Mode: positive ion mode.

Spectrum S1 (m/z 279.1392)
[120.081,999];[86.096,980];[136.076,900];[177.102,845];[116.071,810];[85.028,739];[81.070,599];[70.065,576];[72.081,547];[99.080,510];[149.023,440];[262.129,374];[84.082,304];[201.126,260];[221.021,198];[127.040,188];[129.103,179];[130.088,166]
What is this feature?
By mass alone: 129.103 C6H13N2O+, 116.071 C5H10NO2+, 86.096 C5H12N+, 85.028 C4H5O2+, 84.082 C5H10N+, 81.070 C6H9+, 72.081 C4H10N+, 70.065 C4H8N+. No formula scored well. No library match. Eluted at 57 s.

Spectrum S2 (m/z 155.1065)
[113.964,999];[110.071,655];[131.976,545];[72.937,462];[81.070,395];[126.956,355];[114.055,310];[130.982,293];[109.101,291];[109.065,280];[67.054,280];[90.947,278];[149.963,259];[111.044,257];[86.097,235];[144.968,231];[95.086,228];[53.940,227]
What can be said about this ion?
Neutral losses: CH2O2 to 109.101, C2H6O to 109.065, C2H4O2 to 95.086. By mass alone: 109.101 C8H13+, 95.086 C7H11+, 86.097 C5H12N+, 81.070 C6H9+, 67.054 C5H7+. No formula scored well. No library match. Eluted at 60 s.

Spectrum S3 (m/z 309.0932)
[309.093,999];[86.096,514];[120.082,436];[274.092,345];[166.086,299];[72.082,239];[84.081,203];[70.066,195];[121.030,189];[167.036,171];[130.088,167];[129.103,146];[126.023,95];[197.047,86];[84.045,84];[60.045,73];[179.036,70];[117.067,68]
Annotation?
By mass alone: 86.096 C5H12N+, 84.081 C5H10N+, 84.045 C4H6NO+, 72.082 C4H10N+, 70.066 C4H8N+, 60.045 C2H6NO+. No formula scored well. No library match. Eluted at 61 s.

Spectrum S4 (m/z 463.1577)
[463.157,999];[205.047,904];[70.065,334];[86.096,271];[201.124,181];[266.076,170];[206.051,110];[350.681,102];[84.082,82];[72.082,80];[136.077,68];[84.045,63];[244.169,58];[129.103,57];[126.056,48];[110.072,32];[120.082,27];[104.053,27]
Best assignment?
By mass alone: 126.056 C6H8NO2+, 86.096 C5H12N+, 84.082 C5H10N+, 84.045 C4H6NO+, 72.082 C4H10N+, 70.065 C4H8N+. No formula scored well. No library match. Eluted at 106 s.

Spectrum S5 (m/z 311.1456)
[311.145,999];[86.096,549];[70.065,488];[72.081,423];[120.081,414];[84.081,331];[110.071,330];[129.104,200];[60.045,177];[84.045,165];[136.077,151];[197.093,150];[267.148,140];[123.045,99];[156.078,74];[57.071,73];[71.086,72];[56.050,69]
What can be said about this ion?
By mass alone: 86.096 C5H12N+, 84.081 C5H10N+, 84.045 C4H6NO+, 72.081 C4H10N+, 71.086 C5H11+, 70.065 C4H8N+, 60.045 C2H6NO+, 57.071 C4H9+, 56.050 C3H6N+. No formula scored well. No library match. Eluted at 112 s.

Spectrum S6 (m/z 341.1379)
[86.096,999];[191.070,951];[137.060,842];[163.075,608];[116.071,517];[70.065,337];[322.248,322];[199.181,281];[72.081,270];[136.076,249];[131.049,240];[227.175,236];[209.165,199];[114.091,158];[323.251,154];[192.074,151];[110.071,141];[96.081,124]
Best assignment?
By mass alone: 116.071 C5H10NO2+, 96.081 C6H10N+, 86.096 C5H12N+, 72.081 C4H10N+, 70.065 C4H8N+. Tentative formulas, best first: C12H25N2O7S+ (80% of fragment height). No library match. Eluted at 122 s.

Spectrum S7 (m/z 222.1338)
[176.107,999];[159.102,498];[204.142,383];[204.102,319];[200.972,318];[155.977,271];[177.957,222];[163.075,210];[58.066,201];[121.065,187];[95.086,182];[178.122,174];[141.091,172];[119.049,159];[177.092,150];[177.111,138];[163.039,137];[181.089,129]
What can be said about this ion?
Tentative composition C9H20NO5+. The call may need more than this one scan. Much of the strong signal is not assigned to this ion. Eluted at 127 s.

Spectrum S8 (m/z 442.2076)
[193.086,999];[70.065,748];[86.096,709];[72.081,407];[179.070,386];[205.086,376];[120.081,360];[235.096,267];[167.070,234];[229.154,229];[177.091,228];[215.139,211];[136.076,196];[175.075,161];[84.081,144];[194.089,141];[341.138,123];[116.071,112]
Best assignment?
By mass alone: 120.081 C8H10N+, 116.071 C5H10NO2+, 86.096 C5H12N+, 84.081 C5H10N+, 72.081 C4H10N+, 70.065 C4H8N+. No formula scored well. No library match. Eluted at 128 s.

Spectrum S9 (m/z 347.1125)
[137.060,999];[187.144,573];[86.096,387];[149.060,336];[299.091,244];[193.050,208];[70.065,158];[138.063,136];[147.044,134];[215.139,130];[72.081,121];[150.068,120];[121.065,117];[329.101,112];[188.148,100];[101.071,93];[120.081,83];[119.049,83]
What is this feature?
Neutral losses: H2O to 329.101. By mass alone: 120.081 C8H10N+, 101.071 C4H9N2O+, 86.096 C5H12N+, 72.081 C4H10N+, 70.065 C4H8N+. No formula scored well. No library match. Eluted at 133 s.

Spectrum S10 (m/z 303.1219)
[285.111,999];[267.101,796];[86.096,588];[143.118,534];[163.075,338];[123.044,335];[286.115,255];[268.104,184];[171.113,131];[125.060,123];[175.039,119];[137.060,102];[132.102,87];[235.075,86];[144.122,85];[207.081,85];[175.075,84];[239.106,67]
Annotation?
Neutral losses: H2O to 285.111, 2 H2O to 267.101. By mass alone: 86.096 C5H12N+. Tentative formulas, best first: C11H20N4O4P+ (84% of fragment height). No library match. Eluted at 136 s.

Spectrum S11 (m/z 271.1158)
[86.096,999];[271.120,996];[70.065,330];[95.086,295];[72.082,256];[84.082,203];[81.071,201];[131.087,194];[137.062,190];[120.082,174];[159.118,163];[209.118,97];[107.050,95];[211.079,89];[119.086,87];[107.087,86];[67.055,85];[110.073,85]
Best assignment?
By mass alone: 119.086 C9H11+, 107.087 C8H11+, 107.050 C7H7O+, 95.086 C7H11+, 86.096 C5H12N+, 84.082 C5H10N+, 81.071 C6H9+, 72.082 C4H10N+, 70.065 C4H8N+, 67.055 C5H7+. No formula scored well. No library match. Eluted at 139 s.

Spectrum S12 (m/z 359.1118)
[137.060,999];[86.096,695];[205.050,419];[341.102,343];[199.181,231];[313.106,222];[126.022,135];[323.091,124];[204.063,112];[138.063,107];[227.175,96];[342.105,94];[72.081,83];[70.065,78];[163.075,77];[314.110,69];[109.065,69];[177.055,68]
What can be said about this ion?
Neutral losses: H2O to 341.102, 2 H2O to 323.091, CH2O2 to 313.106. By mass alone: 86.096 C5H12N+, 72.081 C4H10N+, 70.065 C4H8N+. No formula scored well. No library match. Eluted at 163 s.

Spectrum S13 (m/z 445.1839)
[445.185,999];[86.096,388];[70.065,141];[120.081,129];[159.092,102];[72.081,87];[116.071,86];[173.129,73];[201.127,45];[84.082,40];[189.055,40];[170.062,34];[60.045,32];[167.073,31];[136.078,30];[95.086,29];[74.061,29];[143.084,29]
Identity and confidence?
By mass alone: 159.092 C10H11N2+, 120.081 C8H10N+, 116.071 C5H10NO2+, 95.086 C7H11+, 86.096 C5H12N+, 84.082 C5H10N+, 74.061 C3H8NO+, 72.081 C4H10N+, 70.065 C4H8N+, 60.045 C2H6NO+. No formula scored well. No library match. Eluted at 168 s.

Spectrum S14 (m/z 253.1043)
[253.105,999] <C11H18NaO5+ (precursor)>;[81.070,322] <C6H9+>;[146.060,259];[95.086,229] <C7H11+>;[93.071,211] <C7H9+>;[107.087,207] <C8H11+>;[109.102,201];[67.055,168] <C5H7+>;[69.071,155] <C5H9+>;[133.103,151];[57.071,150] <C4H9+>;[71.086,138] <C5H11+>;[159.118,135];[225.112,126];[105.071,85] <C8H9+>;[234.097,83];[157.102,83];[79.055,82] <C6H7+>
What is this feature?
Likely formula C11H18O5 ([M+Na]+, ion C11H18NaO5+). This ion alone may not settle the call. Eluted at 186 s.

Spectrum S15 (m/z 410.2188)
[277.216,999];[173.118,859] <C9H17O3+>;[295.226,660];[107.049,422] <C7H7O+>;[81.070,411] <C6H9+>;[195.139,398] <C12H19O2+>;[95.085,343] <C7H11+>;[109.101,338] <C8H13+>;[93.070,320] <C7H9+>;[67.055,319] <C5H7+>;[190.144,319] <C9H20NO3+>;[107.087,316];[149.133,288] <C11H17+>;[119.086,278] <C9H11+>;[278.220,274];[125.098,273];[155.109,264];[189.112,262] <C9H17O4+>
What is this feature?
Ion formula C18H36NO7S+; adduct and structure open. Eluted at 213 s.

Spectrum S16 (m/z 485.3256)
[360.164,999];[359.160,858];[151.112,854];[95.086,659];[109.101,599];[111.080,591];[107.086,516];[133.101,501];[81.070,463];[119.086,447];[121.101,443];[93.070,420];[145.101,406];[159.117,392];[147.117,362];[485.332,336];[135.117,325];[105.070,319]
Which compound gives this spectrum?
By mass alone: 159.117 C12H15+, 147.117 C11H15+, 145.101 C11H13+, 135.117 C10H15+, 133.101 C10H13+, 121.101 C9H13+, 119.086 C9H11+, 109.101 C8H13+, 107.086 C8H11+, 105.070 C8H9+, 95.086 C7H11+, 93.070 C7H9+, 81.070 C6H9+. No formula scored well. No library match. Eluted at 220 s.

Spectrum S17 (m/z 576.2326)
[126.022,999] <C2H8NO3S+>;[478.263,735] <C26H40NO5S+ loss of H2O4S>;[335.237,596] <C24H31O+>;[353.247,544] <C24H33O2+>;[137.060,348] <C8H9O2+>;[460.251,261] <C23H40O7S+•>;[317.226,218] <C24H29+>;[479.266,215];[159.117,212] <C12H15+>;[211.148,173] <C16H19+>;[86.096,164] <C5H12N+>;[354.252,156];[173.133,153] <C13H17+>;[336.246,153];[171.117,150] <C13H15+>;[208.068,142];[157.101,139] <C12H13+>;[175.114,134] <C9H19OS+>
Identity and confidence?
Tentative composition C26H42NO9S2+. Class: Steroids and steroid derivatives. Eluted at 224 s.

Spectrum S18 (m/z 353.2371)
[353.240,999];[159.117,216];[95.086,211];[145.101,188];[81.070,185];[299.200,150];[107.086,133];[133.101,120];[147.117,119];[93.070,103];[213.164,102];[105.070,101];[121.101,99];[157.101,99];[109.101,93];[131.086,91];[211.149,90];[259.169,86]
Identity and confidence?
By mass alone: 159.117 C12H15+, 147.117 C11H15+, 145.101 C11H13+, 133.101 C10H13+, 131.086 C10H11+, 121.101 C9H13+, 109.101 C8H13+, 107.086 C8H11+, 105.070 C8H9+, 95.086 C7H11+, 93.070 C7H9+, 81.070 C6H9+. No formula scored well. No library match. Eluted at 233 s.

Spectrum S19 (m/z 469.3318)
[355.263,999] <C24H35O2+>;[373.274,936] <C24H37O3+ loss of C6H8O>;[356.266,554];[374.277,516];[95.085,262] <C7H11+>;[107.085,258] <C8H11+>;[159.117,244] <C12H15+>;[147.117,227] <C11H15+>;[161.132,217] <C12H17+>;[109.101,216] <C8H13+>;[119.086,215] <C9H11+>;[81.070,212] <C6H9+>;[133.101,204] <C10H13+>;[121.101,201] <C9H13+>;[145.101,198] <C11H13+>;[247.169,176] <C16H23O2+>;[213.164,168] <C16H21+>;[135.117,167] <C10H15+>
Which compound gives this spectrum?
Tentative composition C30H45O4+. Class: Steroids and steroid derivatives. Eluted at 258 s.

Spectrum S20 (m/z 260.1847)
[229.143,999] <C12H21O4+ loss of CH5N>;[147.117,309] <C11H15+>;[230.147,218];[165.130,149];[81.070,109] <C6H9+>;[119.087,95];[105.071,76];[123.118,73];[243.163,68];[148.122,65];[95.086,63] <C7H11+>;[157.103,63];[133.103,63];[91.055,62] <C7H7+>;[121.102,61];[229.123,58];[211.135,58];[175.114,35]
Which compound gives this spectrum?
Tentative composition C13H26NO4+. This ion alone may not settle the call. Eluted at 269 s.

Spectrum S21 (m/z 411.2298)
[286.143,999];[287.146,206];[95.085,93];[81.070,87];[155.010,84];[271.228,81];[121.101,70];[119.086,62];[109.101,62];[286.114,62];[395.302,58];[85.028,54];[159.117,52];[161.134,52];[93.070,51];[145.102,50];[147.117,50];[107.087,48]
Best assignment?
By mass alone: 159.117 C12H15+, 145.102 C11H13+, 121.101 C9H13+, 119.086 C9H11+, 109.101 C8H13+, 95.085 C7H11+, 93.070 C7H9+, 85.028 C4H5O2+, 81.070 C6H9+. No formula scored well. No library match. Eluted at 275 s.

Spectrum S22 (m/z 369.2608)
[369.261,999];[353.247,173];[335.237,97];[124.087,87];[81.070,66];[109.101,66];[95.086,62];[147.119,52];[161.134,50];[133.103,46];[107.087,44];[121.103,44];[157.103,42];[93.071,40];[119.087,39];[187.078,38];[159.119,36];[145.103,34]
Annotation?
By mass alone: 109.101 C8H13+, 107.087 C8H11+, 95.086 C7H11+, 93.071 C7H9+, 81.070 C6H9+. No formula scored well. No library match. Eluted at 276 s.

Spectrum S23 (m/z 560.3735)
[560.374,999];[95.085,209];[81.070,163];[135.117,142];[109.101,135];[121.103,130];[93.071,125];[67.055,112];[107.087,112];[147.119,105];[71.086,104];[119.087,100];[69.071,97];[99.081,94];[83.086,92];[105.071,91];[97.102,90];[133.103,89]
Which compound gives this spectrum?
By mass alone: 135.117 C10H15+, 109.101 C8H13+, 107.087 C8H11+, 105.071 C8H9+, 99.081 C6H11O+, 97.102 C7H13+, 95.085 C7H11+, 93.071 C7H9+, 83.086 C6H11+, 81.070 C6H9+, 71.086 C5H11+, 69.071 C5H9+, 67.055 C5H7+. No formula scored well. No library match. Eluted at 305 s.

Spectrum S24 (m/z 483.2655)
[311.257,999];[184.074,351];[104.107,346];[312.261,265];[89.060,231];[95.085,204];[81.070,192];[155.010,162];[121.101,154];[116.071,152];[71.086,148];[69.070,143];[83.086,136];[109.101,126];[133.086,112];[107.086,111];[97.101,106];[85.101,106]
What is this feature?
By mass alone: 121.101 C9H13+, 116.071 C5H10NO2+, 109.101 C8H13+, 107.086 C8H11+, 104.107 C5H14NO+, 97.101 C7H13+, 95.085 C7H11+, 89.060 C4H9O2+, 85.101 C6H13+, 83.086 C6H11+, 81.070 C6H9+, 71.086 C5H11+, 69.070 C5H9+. No formula scored well. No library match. Eluted at 310 s.

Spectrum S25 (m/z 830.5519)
[104.107,999] <C5H14NO+>;[518.322,372];[459.248,350];[86.096,132] <C5H12N+>;[146.982,111] <C2H5NaO4P+>;[59.050,99] <C3H7O+>;[519.326,99];[460.251,81];[105.111,59];[313.273,51] <C19H37O3+>;[184.076,28];[117.092,26];[201.167,24]
Identity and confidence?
[M+Na]+ of C42H82NO11P; a weak lead is CCCCCCCCCCCCCCCC(=O)OCC(COP(=O)([O-])OCC[N+](C)(C)C)OC(=O)CCCCCCCC1OOC(CCCCCCCC)O1 or something close to it. Eluted at 314 s.
Possible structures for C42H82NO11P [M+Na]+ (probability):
- CCCCCCCCCCCCCCCC(=O)OCC(COP(=O)([O-])OCC[N+](C)(C)C)OC(=O)CCCCCCCC1OOC(CCCCCCCC)O1 (0.38)
- none of these (0.62)

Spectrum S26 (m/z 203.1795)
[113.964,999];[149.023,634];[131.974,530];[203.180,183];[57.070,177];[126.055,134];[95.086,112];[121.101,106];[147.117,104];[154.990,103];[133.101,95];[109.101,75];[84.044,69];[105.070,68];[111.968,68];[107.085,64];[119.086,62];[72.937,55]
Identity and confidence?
Ion formula C15H23+; adduct and structure open. A better scan would help confirm this. Much of the strong signal is not assigned to this ion. Eluted at 324 s.

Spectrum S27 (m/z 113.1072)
[83.060,999] <C4H7N2+ loss of C2H6>;[70.065,667] <C4H8N+ loss of C2H5N>;[96.081,394] <C6H10N+ loss of NH3>;[113.107,305] <C6H13N2+ (precursor)>;[71.061,300] <C3H7N2+ loss of C3H6>;[97.076,278] <C5H9N2+ loss of CH4>;[54.034,194] <C3H4N+ loss of C3H9N>;[72.081,187] <C4H10N+ loss of C2H3N>;[70.053,167];[60.045,149];[85.076,142] <C4H9N2+ loss of C2H4>;[95.060,141];[56.050,113] <C3H6N+ loss of C3H7N>;[58.066,101] <C3H8N+ loss of C3H5N>;[68.050,95] <C4H6N+ loss of C2H7N>;[70.029,71];[72.045,70];[71.037,65]
Which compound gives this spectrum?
Likely formula C6H12N2 ([M+H]+, ion C6H13N2+). Eluted at 371 s.

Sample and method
Species: Mus musculus
Acquired on: Q-Exactive
Preparation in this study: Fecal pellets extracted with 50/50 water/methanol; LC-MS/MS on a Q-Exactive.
This injection: latitude and longitude as deposited: 32.84 N, 117.26 W; medium: high-fat diet; treatment: intermittent hypoxia (IHH); setting: In chamber; cage: 9; extract: 50/50 water/methanol; genotype: LDLR knockout; material: feces; dose: 4 weeks; time: collection 9
Title: Mouse Fecal Metabolites
Accession: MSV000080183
